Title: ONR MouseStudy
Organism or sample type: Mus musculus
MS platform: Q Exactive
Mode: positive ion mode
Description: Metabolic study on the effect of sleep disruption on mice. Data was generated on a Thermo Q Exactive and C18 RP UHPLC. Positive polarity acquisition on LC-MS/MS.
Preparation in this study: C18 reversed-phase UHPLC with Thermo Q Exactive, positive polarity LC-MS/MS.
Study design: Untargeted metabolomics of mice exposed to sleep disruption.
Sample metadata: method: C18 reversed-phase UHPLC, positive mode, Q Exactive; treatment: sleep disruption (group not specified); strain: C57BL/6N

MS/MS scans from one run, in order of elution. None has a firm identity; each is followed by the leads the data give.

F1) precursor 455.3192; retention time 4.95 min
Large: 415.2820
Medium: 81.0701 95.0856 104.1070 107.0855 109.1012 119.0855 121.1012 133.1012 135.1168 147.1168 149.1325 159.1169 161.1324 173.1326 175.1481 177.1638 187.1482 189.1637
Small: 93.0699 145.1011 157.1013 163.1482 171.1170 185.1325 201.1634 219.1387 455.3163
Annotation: Fragments with one fitting formula: 173.1326 C13H17+, 171.1170 C13H15+, 163.1482 C12H19+, 161.1324 C12H17+, 159.1169 C12H15+, 157.1013 C12H13+, 149.1325 C11H17+, 147.1168 C11H15+, 145.1011 C11H13+, 135.1168 C10H15+, 133.1012 C10H13+, 121.1012 C9H13+, 119.0855 C9H11+, 109.1012 C8H13+, 107.0855 C8H11+, 104.1070 C5H14NO+, 95.0856 C7H11+, 93.0699 C7H9+, 81.0701 C6H9+.

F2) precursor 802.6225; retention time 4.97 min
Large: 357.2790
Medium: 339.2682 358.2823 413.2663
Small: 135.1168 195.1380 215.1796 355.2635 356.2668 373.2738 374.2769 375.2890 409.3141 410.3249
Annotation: Ion formula probably C48H84NO8+. This ion alone may not settle the call. Confidence 0.79.
Annotated peaks: 135.1168 = C10H15+ | 195.1380 = C12H19O2+ | 215.1796 = C16H23+ | 339.2682 = C24H35O+ | 355.2635 = C24H35O2+ | 357.2790 = C24H37O2+ | 373.2738 = C24H37O3+ | 375.2890 = C24H39O3+ | 409.3141 = C21H45O7+ | 410.3249 = C24H44NO4+

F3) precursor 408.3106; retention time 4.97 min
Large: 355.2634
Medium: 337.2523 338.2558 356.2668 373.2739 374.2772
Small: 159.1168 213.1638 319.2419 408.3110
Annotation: Tentatively 7alpha-hydroxy-3-oxo-5beta-cholan-24-oate, CC(CCC(=O)O)C1CCC2C3C(O)CC4CC(=O)CCC4(C)C3CCC12C or a related isomer (C24H38O4, [M+NH4]+). Class: Steroids and steroid derivatives. Confidence 0.68.
Possible structures for C24H38O4 [M+NH4]+ (probability): 7alpha-hydroxy-3-oxo-5beta-cholan-24-oate, CC(CCC(=O)O)C1CCC2C3C(O)CC4CC(=O)CCC4(C)C3CCC12C, p=41% | 12alpha-hydroxy-3-oxo-5beta-cholan-24-oate, CC(CCC(=O)O)C1CCC2C3CCC4CC(=O)CCC4(C)C3CC(O)C12C, p=24% | 3beta-Hydroxy-11-oxo-5beta-cholan-24-oic Acid, CC(CCC(=O)O)C1CCC2C3CCC4CC(O)CCC4(C)C3C(=O)CC12C, p=6% | CC(CCC(=O)O)C1CCC2C3CC(=O)C4CC(O)CCC4(C)C3CCC12C, p=5% | something else, p=24%
Annotated peaks: 159.1168 = C12H15+ | 213.1638 = C16H21+ | 319.2419 = C24H31+ loss of H11NO4 | 337.2523 = C24H33O+ loss of H9NO3 | 355.2634 = C24H35O2+ loss of 2 H2O + NH3 | 373.2739 = C24H37O3+ loss of H2O + NH3 | 408.3110 = precursor

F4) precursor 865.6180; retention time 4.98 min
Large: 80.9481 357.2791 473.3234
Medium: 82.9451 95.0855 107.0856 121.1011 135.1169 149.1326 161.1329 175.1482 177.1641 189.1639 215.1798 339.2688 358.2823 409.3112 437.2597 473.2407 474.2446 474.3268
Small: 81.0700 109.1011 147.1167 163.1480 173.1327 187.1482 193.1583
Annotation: Fragments with one fitting formula: 173.1327 C13H17+, 163.1480 C12H19+, 161.1329 C12H17+, 149.1326 C11H17+, 147.1167 C11H15+, 135.1169 C10H15+, 121.1011 C9H13+, 109.1011 C8H13+, 107.0856 C8H11+, 95.0855 C7H11+, 81.0700 C6H9+.

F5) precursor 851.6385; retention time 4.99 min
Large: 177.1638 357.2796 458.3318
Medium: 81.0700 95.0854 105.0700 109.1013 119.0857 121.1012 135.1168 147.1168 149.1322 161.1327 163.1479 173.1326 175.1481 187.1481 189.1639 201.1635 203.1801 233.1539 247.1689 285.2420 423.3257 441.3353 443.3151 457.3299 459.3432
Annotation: Fragments with one fitting formula: 173.1326 C13H17+, 163.1479 C12H19+, 161.1327 C12H17+, 149.1322 C11H17+, 147.1168 C11H15+, 135.1168 C10H15+, 121.1012 C9H13+, 119.0857 C9H11+, 109.1013 C8H13+, 105.0700 C8H9+, 95.0854 C7H11+, 81.0700 C6H9+.

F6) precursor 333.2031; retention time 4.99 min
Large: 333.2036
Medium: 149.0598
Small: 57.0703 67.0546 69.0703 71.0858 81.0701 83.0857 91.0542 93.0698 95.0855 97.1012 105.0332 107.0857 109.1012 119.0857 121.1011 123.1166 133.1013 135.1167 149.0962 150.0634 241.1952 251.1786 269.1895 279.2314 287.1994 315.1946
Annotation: C18H30NaO4+; most likely C18H30O4 as [M+Na]+. No structure assigned. Confidence 0.73.
Annotated peaks: 57.0703 = C4H9+ | 67.0546 = C5H7+ | 69.0703 = C5H9+ | 71.0858 = C5H11+ | 81.0701 = C6H9+ | 83.0857 = C6H11+ | 91.0542 = C7H7+ | 93.0698 = C7H9+ | 95.0855 = C7H11+ | 97.1012 = C7H13+ | 105.0332 = C7H5O+ | 107.0857 = C8H11+ | 109.1012 = C8H13+ | 119.0857 = C9H11+ | 121.1011 = C9H13+ | 123.1166 = C9H15+ | 133.1013 = C10H13+ | 135.1167 = C10H15+ | 149.0598 = C9H9O2+ | 149.0962 = C10H13O+ | 241.1952 = C18H25+ loss of H5NaO4 | 287.1994 = C17H28NaO2+ loss of CH2O2 | 315.1946 = C18H28NaO3+ loss of H2O | 333.2036 = precursor

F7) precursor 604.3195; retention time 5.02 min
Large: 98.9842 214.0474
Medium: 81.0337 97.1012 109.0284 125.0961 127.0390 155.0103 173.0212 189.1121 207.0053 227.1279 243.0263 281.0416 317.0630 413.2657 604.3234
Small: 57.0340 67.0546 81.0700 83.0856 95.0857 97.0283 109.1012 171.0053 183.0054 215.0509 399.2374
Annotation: Fragments with one fitting formula: 127.0390 C6H7O3+, 125.0961 C8H13O+, 109.1012 C8H13+, 109.0284 C6H5O2+, 97.1012 C7H13+, 97.0283 C5H5O2+, 95.0857 C7H11+, 83.0856 C6H11+, 81.0700 C6H9+, 81.0337 C5H5O+, 67.0546 C5H7+, 57.0340 C3H5O+.

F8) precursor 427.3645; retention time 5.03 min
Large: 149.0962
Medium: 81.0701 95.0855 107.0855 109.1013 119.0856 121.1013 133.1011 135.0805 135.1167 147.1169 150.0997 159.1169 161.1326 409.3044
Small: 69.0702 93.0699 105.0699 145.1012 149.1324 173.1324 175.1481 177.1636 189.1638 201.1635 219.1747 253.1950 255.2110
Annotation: Fragments with one fitting formula: 173.1324 C13H17+, 161.1326 C12H17+, 159.1169 C12H15+, 149.1324 C11H17+, 149.0962 C10H13O+, 147.1169 C11H15+, 145.1012 C11H13+, 135.1167 C10H15+, 135.0805 C9H11O+, 133.1011 C10H13+, 121.1013 C9H13+, 119.0856 C9H11+, 109.1013 C8H13+, 107.0855 C8H11+, 105.0699 C8H9+, 95.0855 C7H11+, 93.0699 C7H9+, 81.0701 C6H9+, 69.0702 C5H9+. Formula candidates: C23H47N4O3+, score 0.29. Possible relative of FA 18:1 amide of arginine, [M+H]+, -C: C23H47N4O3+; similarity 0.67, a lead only.

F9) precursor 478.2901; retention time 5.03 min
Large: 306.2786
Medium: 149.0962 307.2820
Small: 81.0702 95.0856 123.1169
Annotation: C23H45NO7P+; most likely C23H44NO7P as [M+H]+. No structure assigned. Class: Glycerophospholipids. Confidence 0.90.
Possible structures for C23H44NO7P [M+H]+ (probability): GP-NAE 18:2, CCCCCC=CCC=CCCCCCCCC(=O)NCCOP(=O)(O)OCC(O)CO, p=48% | CCCCCC=CCC=CCCCCCCCC(=O)C(CN)OP(=O)(O)OCC(O)CO, p=5% | something else, p=47%
Annotated peaks: 81.0702 = C6H9+ | 95.0856 = C7H11+ | 123.1169 = C9H15+ | 149.0962 = C10H13O+ | 306.2786 = C20H36NO+

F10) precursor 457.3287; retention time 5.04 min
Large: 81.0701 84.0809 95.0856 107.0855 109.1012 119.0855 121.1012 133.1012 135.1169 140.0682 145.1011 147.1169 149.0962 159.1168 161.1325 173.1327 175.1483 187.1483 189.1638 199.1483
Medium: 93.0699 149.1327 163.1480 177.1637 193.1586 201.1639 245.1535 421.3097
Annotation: Fragments with one fitting formula: 173.1327 C13H17+, 163.1480 C12H19+, 161.1325 C12H17+, 159.1168 C12H15+, 149.1327 C11H17+, 149.0962 C10H13O+, 147.1169 C11H15+, 145.1011 C11H13+, 135.1169 C10H15+, 133.1012 C10H13+, 121.1012 C9H13+, 119.0855 C9H11+, 109.1012 C8H13+, 107.0855 C8H11+, 95.0856 C7H11+, 93.0699 C7H9+, 84.0809 C5H10N+, 81.0701 C6H9+. Often a marker: 84.0809 (lysine or pipecolate immonium); isomers are possible.

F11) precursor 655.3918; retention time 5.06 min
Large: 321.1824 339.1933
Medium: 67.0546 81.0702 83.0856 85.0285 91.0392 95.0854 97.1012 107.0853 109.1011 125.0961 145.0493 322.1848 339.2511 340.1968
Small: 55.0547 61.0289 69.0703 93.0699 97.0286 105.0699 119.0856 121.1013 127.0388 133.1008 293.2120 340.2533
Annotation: Fragments with one fitting formula: 133.1008 C10H13+, 125.0961 C8H13O+, 121.1013 C9H13+, 119.0856 C9H11+, 109.1011 C8H13+, 107.0853 C8H11+, 105.0699 C8H9+, 97.1012 C7H13+, 97.0286 C5H5O2+, 95.0854 C7H11+, 93.0699 C7H9+, 91.0392 C3H7O3+, 85.0285 C4H5O2+, 83.0856 C6H11+, 81.0702 C6H9+, 69.0703 C5H9+, 67.0546 C5H7+, 61.0289 C2H5O2+, 55.0547 C4H7+.

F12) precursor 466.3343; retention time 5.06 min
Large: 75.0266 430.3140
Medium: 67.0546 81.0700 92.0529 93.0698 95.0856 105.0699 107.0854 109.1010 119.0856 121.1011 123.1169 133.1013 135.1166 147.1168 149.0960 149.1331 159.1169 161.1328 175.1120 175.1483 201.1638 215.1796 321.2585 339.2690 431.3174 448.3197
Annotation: C27H48NO3S+; most likely C27H47NO3S as [M+H]+. No structure assigned. Class: Steroids and steroid derivatives. Confidence 0.82.
Possible structures for C27H47NO3S [M+H]+ (probability): CSCCNC(=O)CCC(C)C1CCC2C3CCC4CC(O)CCC4(C)C3CC(O)C12C, p=16% | CSCCNC(=O)CCC(C)C1CCC2C3C(O)CC4CC(O)CCC4(C)C3CCC12C, p=11% | CSCCNC(=O)CCC(C)C1CCC2C3CC(O)C4CC(O)CCC4(C)C3CCC12C (in silico), p=3% | something else, p=70%
Annotated peaks: 67.0546 = C5H7+ | 75.0266 = C3H7S+ | 81.0700 = C6H9+ | 92.0529 = C3H10NS+ | 93.0698 = C7H9+ | 95.0856 = C7H11+ | 105.0699 = C8H9+ | 107.0854 = C8H11+ | 109.1010 = C8H13+ | 119.0856 = C9H11+ | 121.1011 = C9H13+ | 123.1169 = C9H15+ | 133.1013 = C10H13+ | 135.1166 = C10H15+ | 147.1168 = C11H15+ | 149.0960 = C10H13O+ | 149.1331 = C11H17+ | 159.1169 = C12H15+ | 161.1328 = C12H17+ | 175.1120 = C12H15O+ | 175.1483 = C13H19+ | 201.1638 = C15H21+ | 215.1796 = C16H23+ | 321.2585 = C24H33+ | 339.2690 = C24H35O+ | 430.3140 = C27H44NOS+ loss of 2 H2O

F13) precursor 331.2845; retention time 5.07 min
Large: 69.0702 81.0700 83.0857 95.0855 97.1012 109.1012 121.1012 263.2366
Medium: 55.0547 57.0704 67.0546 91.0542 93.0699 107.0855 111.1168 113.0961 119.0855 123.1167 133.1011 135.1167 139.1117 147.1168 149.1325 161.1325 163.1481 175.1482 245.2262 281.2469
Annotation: Tentatively methyl 10,18-dihydroxyoctadecanoate, COC(=O)CCCCCCCCC(O)CCCCCCCCO or a related isomer (C19H38O4, [M+H]+). Class: Fatty Acyls. Confidence 0.51.
Possible structures for C19H38O4 [M+H]+ (probability): methyl 9,18-dihydroxyoctadecanoate, COC(=O)CCCCCCCC(O)CCCCCCCCCO, p=18% | methyl 10,18-dihydroxyoctadecanoate, COC(=O)CCCCCCCCC(O)CCCCCCCCO, p=16% | methyl 9,10-dihydroxyoctadecanoate, CCCCCCCCC(O)C(O)CCCCCCCC(=O)OC, p=4% | something else, p=62%
Annotated peaks: 55.0547 = C4H7+ | 57.0704 = C4H9+ | 67.0546 = C5H7+ | 69.0702 = C5H9+ | 81.0700 = C6H9+ | 83.0857 = C6H11+ | 91.0542 = C7H7+ | 93.0699 = C7H9+ | 95.0855 = C7H11+ | 97.1012 = C7H13+ | 107.0855 = C8H11+ | 109.1012 = C8H13+ | 111.1168 = C8H15+ | 113.0961 = C7H13O+ | 119.0855 = C9H11+ | 121.1012 = C9H13+ | 123.1167 = C9H15+ | 133.1011 = C10H13+ | 135.1167 = C10H15+ | 139.1117 = C9H15O+ | 147.1168 = C11H15+ | 149.1325 = C11H17+ | 161.1325 = C12H17+ | 163.1481 = C12H19+ | 175.1482 = C13H19+ | 245.2262 = C18H29+ loss of CH10O4 | 263.2366 = C18H31O+ loss of CH8O3 | 281.2469 = C18H33O2+ loss of CH6O2

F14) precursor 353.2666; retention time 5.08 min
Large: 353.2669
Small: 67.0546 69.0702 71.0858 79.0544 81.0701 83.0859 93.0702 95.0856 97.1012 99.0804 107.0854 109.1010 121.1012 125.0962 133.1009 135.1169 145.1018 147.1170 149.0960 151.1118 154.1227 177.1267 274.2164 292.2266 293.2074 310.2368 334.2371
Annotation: Ion formula probably C21H37O4+. A better scan would help confirm this. Confidence 0.81.
Annotated peaks: 67.0546 = C5H7+ | 69.0702 = C5H9+ | 71.0858 = C5H11+ | 79.0544 = C6H7+ | 81.0701 = C6H9+ | 83.0859 = C6H11+ | 93.0702 = C7H9+ | 95.0856 = C7H11+ | 97.1012 = C7H13+ | 99.0804 = C6H11O+ | 107.0854 = C8H11+ | 109.1010 = C8H13+ | 121.1012 = C9H13+ | 125.0962 = C8H13O+ | 133.1009 = C10H13+ | 135.1169 = C10H15+ | 145.1018 = C11H13+ | 147.1170 = C11H15+ | 149.0960 = C10H13O+ | 151.1118 = C10H15O+ | 177.1267 = C12H17O+ | 353.2669 = precursor

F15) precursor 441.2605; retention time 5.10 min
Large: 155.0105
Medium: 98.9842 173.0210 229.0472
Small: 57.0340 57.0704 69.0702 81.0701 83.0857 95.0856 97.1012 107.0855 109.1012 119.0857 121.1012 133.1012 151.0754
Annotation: A weak lead: LPG O-14:1, C20H41O8P, [M+H]+. Confidence 0.62.
Annotated peaks: 57.0340 = C3H5O+ | 57.0704 = C4H9+ | 69.0702 = C5H9+ | 81.0701 = C6H9+ | 83.0857 = C6H11+ | 95.0856 = C7H11+ | 97.1012 = C7H13+ | 98.9842 = H4O4P+ | 107.0855 = C8H11+ | 109.1012 = C8H13+ | 119.0857 = C9H11+ | 121.1012 = C9H13+ | 133.1012 = C10H13+ | 151.0754 = C9H11O2+ | 155.0105 = C3H8O5P+ | 173.0210 = C3H10O6P+ | 229.0472 = C6H14O7P+

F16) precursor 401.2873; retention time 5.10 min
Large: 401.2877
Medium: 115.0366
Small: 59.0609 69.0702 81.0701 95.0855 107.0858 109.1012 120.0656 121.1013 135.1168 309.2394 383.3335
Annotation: Ion formula probably C20H42NaO6+. Confidence 0.73.
Annotated peaks: 69.0702 = C5H9+ | 81.0701 = C6H9+ | 95.0855 = C7H11+ | 107.0858 = C8H11+ | 109.1012 = C8H13+ | 115.0366 = C3H8NaO3+ | 121.1013 = C9H13+ | 135.1168 = C10H15+ | 309.2394 = C17H34NaO3+ loss of C3H8O3 | 401.2877 = precursor

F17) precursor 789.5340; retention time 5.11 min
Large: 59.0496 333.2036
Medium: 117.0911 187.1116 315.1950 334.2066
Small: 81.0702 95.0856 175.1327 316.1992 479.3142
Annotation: Fragments with one fitting formula: 117.0911 C6H13O2+, 81.0702 C6H9+, 59.0496 C3H7O+.

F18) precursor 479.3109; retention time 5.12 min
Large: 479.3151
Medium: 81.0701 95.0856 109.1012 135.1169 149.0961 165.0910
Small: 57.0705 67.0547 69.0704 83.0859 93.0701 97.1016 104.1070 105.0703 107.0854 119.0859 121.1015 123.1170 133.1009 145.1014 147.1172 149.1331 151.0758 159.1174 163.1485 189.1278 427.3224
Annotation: C29H44NaO4+; most likely C29H44O4 as [M+Na]+. No structure assigned. This ion alone may not settle the call. Confidence 0.82.
Annotated peaks: 57.0705 = C4H9+ | 67.0547 = C5H7+ | 69.0704 = C5H9+ | 81.0701 = C6H9+ | 83.0859 = C6H11+ | 93.0701 = C7H9+ | 95.0856 = C7H11+ | 97.1016 = C7H13+ | 105.0703 = C8H9+ | 107.0854 = C8H11+ | 109.1012 = C8H13+ | 119.0859 = C9H11+ | 121.1015 = C9H13+ | 123.1170 = C9H15+ | 133.1009 = C10H13+ | 135.1169 = C10H15+ | 145.1014 = C11H13+ | 147.1172 = C11H15+ | 149.0961 = C10H13O+ | 149.1331 = C11H17+ | 151.0758 = C9H11O2+ | 159.1174 = C12H15+ | 163.1485 = C12H19+ | 165.0910 = C10H13O2+ | 189.1278 = C13H17O+ | 427.3224 = C28H43O3+ loss of CHNaO | 479.3151 = precursor

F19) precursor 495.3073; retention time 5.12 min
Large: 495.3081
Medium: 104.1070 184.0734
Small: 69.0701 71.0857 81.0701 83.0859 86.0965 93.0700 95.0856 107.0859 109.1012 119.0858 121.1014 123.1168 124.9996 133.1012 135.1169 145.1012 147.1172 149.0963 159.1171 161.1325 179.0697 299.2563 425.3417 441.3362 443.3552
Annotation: Fragments with one fitting formula: 161.1325 C12H17+, 159.1171 C12H15+, 149.0963 C10H13O+, 147.1172 C11H15+, 145.1012 C11H13+, 135.1169 C10H15+, 133.1012 C10H13+, 123.1168 C9H15+, 121.1014 C9H13+, 119.0858 C9H11+, 109.1012 C8H13+, 107.0859 C8H11+, 104.1070 C5H14NO+, 95.0856 C7H11+, 93.0700 C7H9+, 86.0965 C5H12N+, 83.0859 C6H11+, 81.0701 C6H9+, 71.0857 C5H11+, 69.0701 C5H9+. Often a marker: 104.1070 (choline); isomers are possible. Formula candidates: C26H43N2O7+, score 0.10.
